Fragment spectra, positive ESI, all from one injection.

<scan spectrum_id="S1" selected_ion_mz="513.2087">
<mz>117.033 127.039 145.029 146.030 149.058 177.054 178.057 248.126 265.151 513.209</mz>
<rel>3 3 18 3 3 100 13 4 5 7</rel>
<annotation>"" "" "C9H5O2+" "" "" "C10H9O3+" "" "" "" "precursor"</annotation>
</scan>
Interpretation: Ion formula probably C24H29N6O7+. Another ion of the same compound would help confirm this. Retention time: 179 s.

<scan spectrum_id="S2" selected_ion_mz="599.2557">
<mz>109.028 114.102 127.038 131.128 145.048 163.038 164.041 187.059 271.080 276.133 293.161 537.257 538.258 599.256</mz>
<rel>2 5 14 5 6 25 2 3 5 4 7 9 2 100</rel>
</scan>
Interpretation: Small ions: 131.128 C5H15N4+. Formula: undetermined. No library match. Retention time: 195 s.

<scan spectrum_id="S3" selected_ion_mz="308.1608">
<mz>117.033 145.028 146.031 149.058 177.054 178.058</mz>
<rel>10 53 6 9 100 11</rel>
<annotation>"C8H5O+ (loss of C7H17N3O3)" "C9H5O2+ (loss of C6H17N3O2)" "" "C9H9O2+ (loss of C6H13N3O2)" "C10H9O3+ (loss of C5H13N3O)" ""</annotation>
</scan>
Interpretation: C15H22N3O4+; most likely C15H21N3O4 as [M+H]+. No structure assigned. Retention time: 208 s.
Chance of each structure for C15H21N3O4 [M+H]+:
COc1cc(C=CC(=O)NCCCCNC(N)=O)ccc1O 35%
not listed 65%

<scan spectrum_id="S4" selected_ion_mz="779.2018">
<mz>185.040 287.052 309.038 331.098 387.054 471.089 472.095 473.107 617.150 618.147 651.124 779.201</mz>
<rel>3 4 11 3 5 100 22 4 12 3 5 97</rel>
<annotation>"" "C13H12NaO6+" "C17H9O6+" "" "" "" "" "" "" "" "" "precursor"</annotation>
</scan>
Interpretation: Likely CC1OC(OC2C(Oc3c(-c4ccc(O)cc4)oc4cc(OC5OC(CO)C(O)C(O)C5O)cc(O)c4c3=O)OC(CO)C(O)C2O)C(O)C(O)C1O or a close isomer (C33H40O20, [M+Na]+). Retention time: 204 s.

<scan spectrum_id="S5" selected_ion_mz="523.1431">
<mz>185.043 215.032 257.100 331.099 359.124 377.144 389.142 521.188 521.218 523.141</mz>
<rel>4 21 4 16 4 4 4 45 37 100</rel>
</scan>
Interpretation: Ion formula C22H28NaO13+; adduct and structure open. Retention time: 182 s.

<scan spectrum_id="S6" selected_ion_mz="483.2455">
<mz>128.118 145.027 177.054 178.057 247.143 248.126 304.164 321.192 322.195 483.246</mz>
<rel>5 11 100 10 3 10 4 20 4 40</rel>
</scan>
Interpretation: Losses from the precursor: C6H10O5 to 321.192. Tentative formulas, best first: C22H35N4O8+ (score 0.28, explains 97%). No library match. Retention time: 167 s.

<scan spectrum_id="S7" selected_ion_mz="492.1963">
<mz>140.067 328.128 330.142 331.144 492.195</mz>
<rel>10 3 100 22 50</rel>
<annotation>"C5H11NNaO2+" "" "C15H21N3NaO4+ (loss of C6H10O5)" "" "precursor"</annotation>
</scan>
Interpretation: Ion formula probably C21H31N3NaO9+. Another ion of the same compound would help confirm this. Retention time: 176 s.

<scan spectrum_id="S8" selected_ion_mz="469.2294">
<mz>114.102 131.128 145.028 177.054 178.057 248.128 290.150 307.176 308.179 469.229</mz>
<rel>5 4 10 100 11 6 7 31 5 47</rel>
<annotation>"C5H12N3+" "" "C9H5O2+" "C10H9O3+" "" "C14H18NO3+" "C15H20N3O3+ (loss of C6H13NO5)" "C15H23N4O3+ (loss of C6H10O5)" "" "precursor"</annotation>
</scan>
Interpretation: C21H33N4O8+; most likely C21H32N4O8 as [M+H]+. No structure assigned. Retention time: 115 s.

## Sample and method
Source given for the study: food metagenome
MS platform: maXis
Study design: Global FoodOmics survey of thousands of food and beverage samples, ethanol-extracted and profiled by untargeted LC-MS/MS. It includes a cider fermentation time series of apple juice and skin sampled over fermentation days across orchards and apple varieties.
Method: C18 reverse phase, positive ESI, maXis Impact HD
Extract: ethanol-water
Material: food
Dataset: GFOP - Food - Plate1-26;28
